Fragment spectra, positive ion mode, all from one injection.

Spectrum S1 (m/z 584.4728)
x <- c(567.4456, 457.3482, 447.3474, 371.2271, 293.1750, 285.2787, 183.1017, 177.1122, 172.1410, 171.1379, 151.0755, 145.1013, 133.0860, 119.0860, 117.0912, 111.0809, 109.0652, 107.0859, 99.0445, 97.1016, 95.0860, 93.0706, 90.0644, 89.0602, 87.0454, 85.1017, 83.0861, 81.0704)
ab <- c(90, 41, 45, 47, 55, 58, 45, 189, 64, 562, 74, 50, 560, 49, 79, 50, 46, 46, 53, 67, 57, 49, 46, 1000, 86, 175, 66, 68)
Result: Likely formula C30H62O9 ([M+NH4]+, ion C30H66NO9+). Class: Organooxygen compounds. Confidence 0.75. Retention 6.1 min.
Assigned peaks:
- 567.4456 = C30H63O9+ loss of NH3
- 371.2271 = C16H35O9+
- 293.1750 = C17H25O4+
- 285.2787 = C18H37O2+
- 183.1017 = C10H15O3+
- 177.1122 = C8H17O4+
- 171.1379 = C10H19O2+
- 151.0755 = C9H11O2+
- 145.1013 = C11H13+
- 133.0860 = C6H13O3+
- 119.0860 = C9H11+
- 117.0912 = C6H13O2+
- 111.0809 = C7H11O+
- 109.0652 = C7H9O+
- 107.0859 = C8H11+
- 99.0445 = C5H7O2+
- 97.1016 = C7H13+
- 95.0860 = C7H11+
- 93.0706 = C7H9+
- 89.0602 = C4H9O2+
- 85.1017 = C6H13+
- 83.0861 = C6H11+
- 81.0704 = C6H9+
Chance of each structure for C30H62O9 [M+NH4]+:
- CCCCCCCCCCCCCCOCCOCCOCCOCCOCCOCCOCCOCCO, p=48%
- other, p=52%

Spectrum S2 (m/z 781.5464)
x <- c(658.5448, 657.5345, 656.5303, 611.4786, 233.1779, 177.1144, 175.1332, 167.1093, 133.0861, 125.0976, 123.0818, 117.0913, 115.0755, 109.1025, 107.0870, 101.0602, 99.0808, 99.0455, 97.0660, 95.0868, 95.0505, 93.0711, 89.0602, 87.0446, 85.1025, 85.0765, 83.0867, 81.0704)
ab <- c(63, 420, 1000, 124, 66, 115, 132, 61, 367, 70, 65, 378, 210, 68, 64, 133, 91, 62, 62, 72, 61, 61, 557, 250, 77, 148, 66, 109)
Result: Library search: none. No formula scored well. By mass alone: 133.0861 C6H13O3+, 117.0913 C6H13O2+, 115.0755 C6H11O2+, 101.0602 C5H9O2+, 99.0808 C6H11O+, 89.0602 C4H9O2+, 87.0446 C4H7O2+, 85.0765 C4H9N2+, 81.0704 C6H9+. Retention 6.1 min.

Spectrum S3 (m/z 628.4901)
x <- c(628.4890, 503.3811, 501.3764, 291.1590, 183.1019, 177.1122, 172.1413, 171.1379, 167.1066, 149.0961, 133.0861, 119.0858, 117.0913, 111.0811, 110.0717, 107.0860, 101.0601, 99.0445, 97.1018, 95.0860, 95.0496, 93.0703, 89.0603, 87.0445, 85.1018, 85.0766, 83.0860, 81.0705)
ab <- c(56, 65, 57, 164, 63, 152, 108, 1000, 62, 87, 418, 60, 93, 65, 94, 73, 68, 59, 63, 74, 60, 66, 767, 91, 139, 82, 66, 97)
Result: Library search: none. No formula scored well. By mass alone: 171.1379 C10H19O2+, 133.0861 C6H13O3+, 119.0858 C9H11+, 117.0913 C6H13O2+, 111.0811 C7H11O+, 107.0860 C8H11+, 101.0601 C5H9O2+, 99.0445 C5H7O2+, 97.1018 C7H13+, 95.0860 C7H11+, 95.0496 C6H7O+, 93.0703 C7H9+, 89.0603 C4H9O2+, 87.0445 C4H7O2+, 85.1018 C6H13+, 85.0766 C4H9N2+, 83.0860 C6H11+, 81.0705 C6H9+. Retention 6.1 min.

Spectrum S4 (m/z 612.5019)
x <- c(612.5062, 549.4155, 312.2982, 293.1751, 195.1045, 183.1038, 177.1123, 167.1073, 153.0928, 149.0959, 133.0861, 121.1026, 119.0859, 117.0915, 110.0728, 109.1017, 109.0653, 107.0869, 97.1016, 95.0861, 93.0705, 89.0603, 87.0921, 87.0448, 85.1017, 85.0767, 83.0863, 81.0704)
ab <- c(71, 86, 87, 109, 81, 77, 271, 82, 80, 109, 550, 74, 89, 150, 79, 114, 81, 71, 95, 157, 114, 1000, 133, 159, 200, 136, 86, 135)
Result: Likely formula C32H66O9 ([M+NH4]+, ion C32H70NO9+). Class: Organooxygen compounds. This scan alone may not settle the call. Confidence 0.86. Retention 6.1 min.
Assigned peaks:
- 612.5062 = precursor
- 293.1751 = C17H25O4+
- 167.1073 = C10H15O2+
- 119.0859 = C9H11+
- 117.0915 = C6H13O2+
- 109.1017 = C8H13+
- 109.0653 = C7H9O+
- 97.1016 = C7H13+
- 95.0861 = C7H11+
- 93.0705 = C7H9+
- 87.0448 = C4H7O2+
- 85.1017 = C6H13+
- 83.0863 = C6H11+
- 81.0704 = C6H9+
Chance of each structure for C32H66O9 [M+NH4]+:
- CCCCCCCCCCCCCCCCOCCOCCOCCOCCOCCOCCOCCOCCO, p=43%
- other, p=57%

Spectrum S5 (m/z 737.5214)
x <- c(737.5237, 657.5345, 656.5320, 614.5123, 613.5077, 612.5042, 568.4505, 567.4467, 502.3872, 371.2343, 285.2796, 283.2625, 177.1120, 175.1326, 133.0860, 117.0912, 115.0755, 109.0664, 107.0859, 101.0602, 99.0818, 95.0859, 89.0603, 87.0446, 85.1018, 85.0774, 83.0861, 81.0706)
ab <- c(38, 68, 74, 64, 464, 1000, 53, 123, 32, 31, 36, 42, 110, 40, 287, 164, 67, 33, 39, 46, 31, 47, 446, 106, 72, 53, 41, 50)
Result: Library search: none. No formula scored well. By mass alone: 133.0860 C6H13O3+, 117.0912 C6H13O2+, 115.0755 C6H11O2+, 89.0603 C4H9O2+, 87.0446 C4H7O2+, 85.1018 C6H13+, 81.0706 C6H9+. Retention 6.1 min.

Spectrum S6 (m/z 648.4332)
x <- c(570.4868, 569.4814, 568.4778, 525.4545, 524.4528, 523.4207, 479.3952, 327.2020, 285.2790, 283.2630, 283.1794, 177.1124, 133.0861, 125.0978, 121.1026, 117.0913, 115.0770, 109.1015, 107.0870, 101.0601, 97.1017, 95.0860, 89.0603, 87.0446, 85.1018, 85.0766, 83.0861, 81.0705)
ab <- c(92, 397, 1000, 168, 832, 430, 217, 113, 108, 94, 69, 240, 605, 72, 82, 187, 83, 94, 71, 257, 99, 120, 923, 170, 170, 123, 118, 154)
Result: Ion formula probably C33H62NO11+. This spectrum alone may not be enough to confirm it. Confidence 0.64. Retention 6.1 min.
Assigned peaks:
- 523.4207 = C28H59O8+
- 479.3952 = C26H55O7+
- 327.2020 = C14H31O8+
- 285.2790 = C18H37O2+
- 283.2630 = C18H35O2+
- 177.1124 = C8H17O4+
- 133.0861 = C6H13O3+
- 117.0913 = C6H13O2+
- 109.1015 = C8H13+
- 101.0601 = C5H9O2+
- 97.1017 = C7H13+
- 95.0860 = C7H11+
- 89.0603 = C4H9O2+
- 87.0446 = C4H7O2+
- 85.1018 = C6H13+
- 83.0861 = C6H11+
- 81.0705 = C6H9+

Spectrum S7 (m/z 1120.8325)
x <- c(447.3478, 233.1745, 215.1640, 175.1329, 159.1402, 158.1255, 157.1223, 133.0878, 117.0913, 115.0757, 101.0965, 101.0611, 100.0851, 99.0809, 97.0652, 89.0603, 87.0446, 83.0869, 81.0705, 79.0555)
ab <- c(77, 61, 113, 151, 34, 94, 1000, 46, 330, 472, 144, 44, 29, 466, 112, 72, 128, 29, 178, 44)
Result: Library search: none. No formula scored well. By mass alone: 157.1223 C9H17O2+, 117.0913 C6H13O2+, 115.0757 C6H11O2+, 101.0965 C6H13O+, 99.0809 C6H11O+, 97.0652 C6H9O+, 89.0603 C4H9O2+, 87.0446 C4H7O2+, 81.0705 C6H9+. Retention 6.0 min.

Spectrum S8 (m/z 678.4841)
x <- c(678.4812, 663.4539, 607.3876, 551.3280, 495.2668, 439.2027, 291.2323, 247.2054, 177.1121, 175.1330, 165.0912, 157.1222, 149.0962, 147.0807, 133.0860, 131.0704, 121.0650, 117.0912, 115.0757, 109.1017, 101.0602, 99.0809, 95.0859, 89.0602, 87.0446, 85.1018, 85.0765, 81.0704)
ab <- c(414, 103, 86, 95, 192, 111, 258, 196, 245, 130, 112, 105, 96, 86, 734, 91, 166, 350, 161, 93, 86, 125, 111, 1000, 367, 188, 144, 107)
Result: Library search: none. No formula scored well. By mass alone: 133.0860 C6H13O3+, 131.0704 C6H11O3+, 121.0650 C8H9O+, 117.0912 C6H13O2+, 115.0757 C6H11O2+, 109.1017 C8H13+, 101.0602 C5H9O2+, 99.0809 C6H11O+, 95.0859 C7H11+, 89.0602 C4H9O2+, 87.0446 C4H7O2+, 85.1018 C6H13+, 85.0765 C4H9N2+, 81.0704 C6H9+. Retention 6.1 min.

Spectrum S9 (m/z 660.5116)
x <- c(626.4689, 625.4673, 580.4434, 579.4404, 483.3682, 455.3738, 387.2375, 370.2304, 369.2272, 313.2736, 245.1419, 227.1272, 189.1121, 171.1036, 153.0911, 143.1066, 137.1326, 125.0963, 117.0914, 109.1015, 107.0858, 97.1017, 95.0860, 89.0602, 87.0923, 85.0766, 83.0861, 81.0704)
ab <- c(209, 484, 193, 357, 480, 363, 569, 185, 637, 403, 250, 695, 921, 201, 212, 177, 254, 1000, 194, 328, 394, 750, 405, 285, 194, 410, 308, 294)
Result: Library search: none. No formula scored well. By mass alone: 143.1066 C8H15O2+, 137.1326 C10H17+, 117.0914 C6H13O2+, 109.1015 C8H13+, 107.0858 C8H11+, 97.1017 C7H13+, 95.0860 C7H11+, 89.0602 C4H9O2+, 87.0923 C4H11N2+, 85.0766 C4H9N2+, 83.0861 C6H11+, 81.0704 C6H9+. Retention 6.0 min.

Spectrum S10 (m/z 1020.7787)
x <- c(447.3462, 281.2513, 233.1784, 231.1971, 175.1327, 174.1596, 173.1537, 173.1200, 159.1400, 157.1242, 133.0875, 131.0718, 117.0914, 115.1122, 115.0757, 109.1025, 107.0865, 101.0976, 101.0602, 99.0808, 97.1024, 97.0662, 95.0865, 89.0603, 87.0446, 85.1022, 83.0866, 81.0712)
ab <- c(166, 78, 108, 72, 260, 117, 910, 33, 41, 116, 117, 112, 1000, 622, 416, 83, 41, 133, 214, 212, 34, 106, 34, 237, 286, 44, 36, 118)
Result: Ion formula probably C52H110NO17+. Confidence 0.64. Retention 6.1 min.
Assigned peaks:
- 447.3462 = C28H47O4+
- 233.1784 = C15H23NO+•
- 175.1327 = C9H19O3+
- 173.1537 = C10H21O2+
- 117.0914 = C6H13O2+
- 115.1122 = C7H15O+
- 115.0757 = C6H11O2+
- 107.0865 = C8H11+
- 101.0602 = C5H9O2+
- 99.0808 = C6H11O+
- 89.0603 = C4H9O2+
- 87.0446 = C4H7O2+
- 85.1022 = C6H13+
Chance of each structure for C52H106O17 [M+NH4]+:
- CCCCOCC(C)OCC(C)OCC(C)OCC(C)OCC(C)OCC(C)OCC(C)OCC(C)OCC(C)OCC(C)OCC(C)OCC(C)OCC(C)OCC(C)OCC(C)OCC(C)O, p=48%
- other, p=52%

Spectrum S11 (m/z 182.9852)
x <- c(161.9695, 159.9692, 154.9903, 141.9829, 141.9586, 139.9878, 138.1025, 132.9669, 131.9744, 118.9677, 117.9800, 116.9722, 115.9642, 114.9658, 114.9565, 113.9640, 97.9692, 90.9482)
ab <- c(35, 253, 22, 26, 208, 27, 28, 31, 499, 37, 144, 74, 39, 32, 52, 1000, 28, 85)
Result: Reads as inorganic or metal-containing ion. Confidence 0.80. Retention 6.1 min.

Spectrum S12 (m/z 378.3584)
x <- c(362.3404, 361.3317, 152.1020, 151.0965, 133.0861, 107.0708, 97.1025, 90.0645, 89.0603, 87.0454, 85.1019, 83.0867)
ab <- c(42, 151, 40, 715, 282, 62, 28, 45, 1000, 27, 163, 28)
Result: Tentatively 2-[2-(2-pentadecoxyethoxy)ethoxy]ethanol, CCCCCCCCCCCCCCCOCCOCCOCCO or a related isomer (C21H44O4, [M+NH4]+). Class: Organooxygen compounds. Confidence 0.66. Retention 6.2 min.
Assigned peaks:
- 361.3317 = C21H45O4+ loss of NH3
- 151.0965 = C6H15O4+
- 107.0708 = C4H11O3+
- 85.1019 = C6H13+
Chance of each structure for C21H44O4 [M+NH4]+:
- 2-[2-(2-pentadecoxyethoxy)ethoxy]ethanol, CCCCCCCCCCCCCCCOCCOCCOCCO, p=66%
- other, p=34%

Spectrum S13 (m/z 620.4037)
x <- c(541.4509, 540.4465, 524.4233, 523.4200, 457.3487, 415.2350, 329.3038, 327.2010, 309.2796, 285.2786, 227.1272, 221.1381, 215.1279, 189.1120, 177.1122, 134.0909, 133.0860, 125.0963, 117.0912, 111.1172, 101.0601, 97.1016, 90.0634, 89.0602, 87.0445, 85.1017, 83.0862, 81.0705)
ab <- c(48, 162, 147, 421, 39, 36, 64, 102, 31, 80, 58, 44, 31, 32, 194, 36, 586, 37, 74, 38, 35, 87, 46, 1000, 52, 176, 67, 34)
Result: [M+NH4]+ of C28H58O11S; probably CCCCCCCCCCCCCCOCCOCCOCCOCCOCCOCCOCCOS(=O)(=O)O or a near isomer. Class: Organic sulfuric acids and derivatives. Confidence 0.71. Retention 6.1 min.
Assigned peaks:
- 523.4200 = C28H59O8+ loss of H3NO3S
- 327.2010 = C14H31O8+
- 285.2786 = C18H37O2+
- 227.1272 = C12H19O4+
- 221.1381 = C10H21O5+
- 177.1122 = C8H17O4+
- 133.0860 = C6H13O3+
- 117.0912 = C6H13O2+
- 97.1016 = C7H13+
- 89.0602 = C4H9O2+
- 87.0445 = C4H7O2+
- 85.1017 = C6H13+
- 83.0862 = C6H11+
Chance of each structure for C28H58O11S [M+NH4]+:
- CCCCCCCCCCCCCCOCCOCCOCCOCCOCCOCCOCCOS(=O)(=O)O, p=71%
- other, p=29%

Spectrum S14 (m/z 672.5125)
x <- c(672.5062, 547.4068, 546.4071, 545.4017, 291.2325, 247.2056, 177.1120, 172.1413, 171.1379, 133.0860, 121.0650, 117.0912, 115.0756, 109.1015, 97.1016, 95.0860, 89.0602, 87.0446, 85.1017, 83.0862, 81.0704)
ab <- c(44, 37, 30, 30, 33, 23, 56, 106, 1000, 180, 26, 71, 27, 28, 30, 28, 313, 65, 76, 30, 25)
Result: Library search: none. No formula scored well. By mass alone: 133.0860 C6H13O3+, 117.0912 C6H13O2+, 89.0602 C4H9O2+, 87.0446 C4H7O2+, 85.1017 C6H13+. Retention 6.0 min.

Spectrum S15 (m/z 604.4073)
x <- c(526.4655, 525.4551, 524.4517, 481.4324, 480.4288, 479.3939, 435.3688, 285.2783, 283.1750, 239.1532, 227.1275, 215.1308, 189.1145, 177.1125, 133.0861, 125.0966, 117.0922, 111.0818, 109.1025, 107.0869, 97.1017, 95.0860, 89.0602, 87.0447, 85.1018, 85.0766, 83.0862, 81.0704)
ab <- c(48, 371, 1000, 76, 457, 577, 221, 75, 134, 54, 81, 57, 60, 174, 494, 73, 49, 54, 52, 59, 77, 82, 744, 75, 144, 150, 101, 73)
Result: Ion formula probably C28H62NO10S+. This spectrum alone may not be enough to confirm it. Confidence 0.52. Retention 6.0 min.
Assigned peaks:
- 479.3939 = C26H55O7+
- 435.3688 = C24H51O6+
- 285.2783 = C18H37O2+
- 283.1750 = C12H27O7+
- 227.1275 = C12H19O4+
- 177.1125 = C8H17O4+
- 133.0861 = C6H13O3+
- 97.1017 = C7H13+
- 95.0860 = C7H11+
- 89.0602 = C4H9O2+
- 87.0447 = C4H7O2+
- 85.1018 = C6H13+
- 83.0862 = C6H11+
- 81.0704 = C6H9+
Chance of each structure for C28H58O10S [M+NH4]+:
- CCCCCCCCCCCCCCCCOCCOCCOCCOCCOCCOCCOS(=O)(=O)O, p=30%
- other, p=70%

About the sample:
Source given for the study: environmental samples
Mass spectrometer: Q Exactive
Preparation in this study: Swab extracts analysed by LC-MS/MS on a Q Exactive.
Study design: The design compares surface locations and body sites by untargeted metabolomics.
Run details: material: car surface swab
Dataset: MS Human habitat Group 3
Repository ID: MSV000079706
